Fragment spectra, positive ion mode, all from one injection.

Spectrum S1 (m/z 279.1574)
STRONG (>50%) | 149.0223 [C8H5O3+ (C8H18O lost)]
WEAK (<15%) | 121.0296, 143.0058, 150.0268, 154.9350, 178.0891, 179.0831, 189.1691, 205.0853 [C12H13O3+ (C4H10O lost)], 224.1016, 233.0640
Result: Tentatively Dibutyl phthalate, CCCCOC(=O)c1ccccc1C(=O)OCCCC or a related isomer (C16H22O4, [M+H]+). Likely class: Benzene and substituted derivatives. It comes off at 5.0 min.
Structure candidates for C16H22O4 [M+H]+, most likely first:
  Dibutyl phthalate, CCCCOC(=O)c1ccccc1C(=O)OCCCC 0.23
  Diisobutyl phthalate, CC(C)COC(=O)c1ccccc1C(=O)OCC(C)C 0.06
  Butyl isobutyl phthalate, CCCCOC(=O)c1ccccc1C(=O)OCC(C)C 0.04
  other 0.67

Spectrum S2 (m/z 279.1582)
STRONG (>50%) | 149.0227 [C8H5O3+ (C8H18O lost)]
MEDIUM (15-50%) | 205.0878
WEAK (<15%) | 121.0270 [C7H5O2+ (C9H18O2 lost)], 150.0257, 159.0824, 167.0320 [C8H7O4+ (C8H16 lost)], 223.0922, 231.9334
Result: Tentatively Dibutyl phthalate, CCCCOC(=O)c1ccccc1C(=O)OCCCC or a related isomer (C16H22O4, [M+H]+). Likely class: Benzene and substituted derivatives. A better scan would help confirm this. It comes off at 5.0 min.
Structure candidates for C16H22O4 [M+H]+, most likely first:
  Dibutyl phthalate, CCCCOC(=O)c1ccccc1C(=O)OCCCC 0.47
  Butyl isobutyl phthalate, CCCCOC(=O)c1ccccc1C(=O)OCC(C)C 0.06
  Diisobutyl phthalate, CC(C)COC(=O)c1ccccc1C(=O)OCC(C)C 0.03
  other 0.44

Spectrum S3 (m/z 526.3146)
STRONG (>50%) | 184.0724 [C5H15NO4P+]
MEDIUM (15-50%) | 341.3033 [C21H41O3+ (C3H8NO6P lost)], 524.3709
WEAK (<15%) | 125.0006, 342.3050
Result: Probably LPS 18:0, C24H48NO9P, as [M+H]+. It comes off at 5.1 min.

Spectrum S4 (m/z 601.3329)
STRONG (>50%) | 341.3019 [C21H41O3+]
MEDIUM (15-50%) | 184.0722 [C9H12O4+•], 342.3088, 598.3821
WEAK (<15%) | 88.0370, 155.0138, 267.2462, 303.1949 [C19H27O3+], 335.0676, 342.2785, 415.3112, 445.9259, 461.8351, 555.2009, 580.3729, 599.3852, 601.3394
Result: Probably LPI 18:0, C27H53O12P, as [M+H]+. It comes off at 5.2 min.

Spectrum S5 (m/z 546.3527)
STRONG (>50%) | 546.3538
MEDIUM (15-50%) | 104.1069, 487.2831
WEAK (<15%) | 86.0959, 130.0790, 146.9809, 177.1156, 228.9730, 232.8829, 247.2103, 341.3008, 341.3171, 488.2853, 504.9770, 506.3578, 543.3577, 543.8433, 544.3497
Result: Ion formula C26H54NNaO7P+; adduct and structure open. It comes off at 5.3 min.

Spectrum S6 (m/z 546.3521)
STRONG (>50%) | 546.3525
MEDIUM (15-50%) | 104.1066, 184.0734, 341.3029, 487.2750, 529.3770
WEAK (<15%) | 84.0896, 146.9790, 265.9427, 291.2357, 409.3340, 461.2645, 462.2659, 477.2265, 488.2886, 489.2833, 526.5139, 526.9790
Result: Best ion formula, uncertain: C26H54NNaO7P+. It comes off at 5.4 min.

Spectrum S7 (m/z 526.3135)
STRONG (>50%) | 341.3050 [C21H41O3+ (C3H8NO6P lost)], 524.3702
MEDIUM (15-50%) | 184.0730 [C5H15NO4P+], 421.2700 [C21H42O6P+ (C3H7NO3 lost)], 526.3124 [C24H49NO9P+ precursor]
WEAK (<15%) | 88.0384 [C3H6NO2+], 104.1062 [C5H14NO+], 106.0482, 124.9994 [C2H6O4P+], 155.0088 [C3H8O5P+], 260.0516 [C6H15NO8P+], 342.3098, 354.3009, 508.3033 [C24H47NO8P+ (H2O lost)]
Result: Ion formula C24H49NO9P+; adduct and structure open. Likely class: Glycerophospholipids. It comes off at 5.4 min.

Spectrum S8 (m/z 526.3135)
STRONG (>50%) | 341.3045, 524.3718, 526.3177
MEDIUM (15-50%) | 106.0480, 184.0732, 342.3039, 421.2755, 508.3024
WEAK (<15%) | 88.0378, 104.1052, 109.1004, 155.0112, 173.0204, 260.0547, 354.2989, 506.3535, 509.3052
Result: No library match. No confident formula. Precursor loses H2O to 508.3024. Low-mass fragments fit 109.1004 C8H13+. It comes off at 5.4 min.

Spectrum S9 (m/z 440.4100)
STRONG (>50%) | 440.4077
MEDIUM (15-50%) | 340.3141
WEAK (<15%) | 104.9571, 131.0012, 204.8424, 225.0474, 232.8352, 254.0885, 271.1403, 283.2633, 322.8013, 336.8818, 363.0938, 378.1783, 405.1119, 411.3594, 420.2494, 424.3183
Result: Best ion formula, uncertain: C27H54NO3+. A better scan would help confirm this. It comes off at 5.4 min.

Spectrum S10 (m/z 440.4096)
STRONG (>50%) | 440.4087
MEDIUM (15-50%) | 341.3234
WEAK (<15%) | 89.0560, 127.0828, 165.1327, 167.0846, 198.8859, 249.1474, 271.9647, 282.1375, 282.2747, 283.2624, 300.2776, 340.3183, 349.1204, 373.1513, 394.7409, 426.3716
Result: Best ion formula, uncertain: C27H54NO3+. It comes off at 5.5 min.

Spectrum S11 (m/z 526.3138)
STRONG (>50%) | 184.0715 [C5H15NO4P+], 341.3048 [C21H41O3+ (C3H8NO6P lost)]
MEDIUM (15-50%) | 104.1063 [C5H14NO+], 106.0491 [C3H8NO3+], 260.0558, 343.3058, 354.3057, 407.6875, 459.9492, 524.3636, 526.3172 [C24H49NO9P+ precursor]
WEAK (<15%) | 267.2684 [C18H35O+], 342.3122, 388.8636, 425.1515, 452.9284, 475.0213, 509.3160
Result: Tentatively the lipid LPS 18:0 (C24H48NO9P, [M+H]+). It comes off at 5.5 min.

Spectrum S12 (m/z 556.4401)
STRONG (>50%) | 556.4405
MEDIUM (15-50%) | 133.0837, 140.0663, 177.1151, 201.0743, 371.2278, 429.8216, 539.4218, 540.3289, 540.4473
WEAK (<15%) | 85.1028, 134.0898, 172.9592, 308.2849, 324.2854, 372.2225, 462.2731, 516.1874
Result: Best ion formula, uncertain: C28H62NO9+. It comes off at 5.5 min.

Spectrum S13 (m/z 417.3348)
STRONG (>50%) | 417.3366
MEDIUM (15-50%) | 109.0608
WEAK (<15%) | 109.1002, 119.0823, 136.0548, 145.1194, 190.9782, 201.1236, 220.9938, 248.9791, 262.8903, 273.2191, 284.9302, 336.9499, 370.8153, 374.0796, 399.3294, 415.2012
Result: Best ion formula, uncertain: C27H45O3+. It comes off at 5.5 min.

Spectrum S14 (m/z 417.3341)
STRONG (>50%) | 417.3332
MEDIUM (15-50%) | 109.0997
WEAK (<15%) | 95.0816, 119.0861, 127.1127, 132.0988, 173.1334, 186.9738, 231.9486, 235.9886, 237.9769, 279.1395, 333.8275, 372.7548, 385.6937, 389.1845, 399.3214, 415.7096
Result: Best ion formula, uncertain: C27H45O3+. It comes off at 5.5 min.

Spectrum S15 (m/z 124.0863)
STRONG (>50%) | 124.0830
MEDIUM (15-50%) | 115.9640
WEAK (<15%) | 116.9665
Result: Best ion formula, uncertain: C6H10N3+. A better scan would help confirm this. It comes off at 5.7 min.

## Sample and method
Species: Mus musculus
Mass spectrometer: maXis
This injection: health: autism spectrum disorder model
Data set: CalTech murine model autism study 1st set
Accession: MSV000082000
